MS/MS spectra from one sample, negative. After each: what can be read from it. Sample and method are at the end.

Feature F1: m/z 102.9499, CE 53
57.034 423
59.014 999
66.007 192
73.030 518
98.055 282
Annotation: No confident match or formula. The spectrum may be mixed. Eluted at 1200 s.

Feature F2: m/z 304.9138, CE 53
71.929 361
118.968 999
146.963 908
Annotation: Reads as inorganic or metal-containing ion. A better scan would help confirm this. Confidence 0.78. Eluted at 1204 s.

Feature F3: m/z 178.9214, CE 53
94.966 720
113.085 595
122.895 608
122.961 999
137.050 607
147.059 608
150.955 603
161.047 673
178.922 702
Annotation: Reads as inorganic or metal-containing ion. A better scan would help confirm this. Confidence 0.78. The spectrum may be mixed. Eluted at 1204 s.

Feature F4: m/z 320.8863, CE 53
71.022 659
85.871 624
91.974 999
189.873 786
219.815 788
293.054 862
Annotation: [M-H]- of C12H6Cl4S; best candidate, uncertain: Tetrasul, Clc1ccc(Sc2cc(Cl)c(Cl)cc2Cl)cc1. Much of the strong signal is not assigned to this ion. Eluted at 1211 s.

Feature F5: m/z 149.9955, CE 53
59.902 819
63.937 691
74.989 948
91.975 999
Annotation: Reads as inorganic or metal-containing ion. Confidence 0.65. Eluted at 1214 s.

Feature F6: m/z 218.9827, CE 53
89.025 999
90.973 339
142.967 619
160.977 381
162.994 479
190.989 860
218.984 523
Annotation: Reads as inorganic or metal-containing ion. Confidence 0.80. Eluted at 1217 s.

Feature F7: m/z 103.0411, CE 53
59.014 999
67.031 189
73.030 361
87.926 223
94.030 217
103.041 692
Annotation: Unassigned. Eluted at 1220 s.

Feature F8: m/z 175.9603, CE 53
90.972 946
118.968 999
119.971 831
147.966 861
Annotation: Reads as inorganic or metal-containing ion. Confidence 0.80. Eluted at 1220 s.

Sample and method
Species: Rattus norvegicus
Mass spectrometer: Thermo Q Exactive Orbitrap
Study design: Untargeted serum metabolomics of rats tested the effect of chronic social isolation, a depression model, and of chronic fluoxetine treatment. Group-housed control and isolated rats received fluoxetine or saline vehicle for 3 weeks.
Sample: treatment: vehicle (saline); material: serum; health: chronic social isolation (depression model); time: 3 weeks treatment; chromatography: HILIC; SeQuant ZIC-HILIC (150 x 2.1mm,5um)
Title: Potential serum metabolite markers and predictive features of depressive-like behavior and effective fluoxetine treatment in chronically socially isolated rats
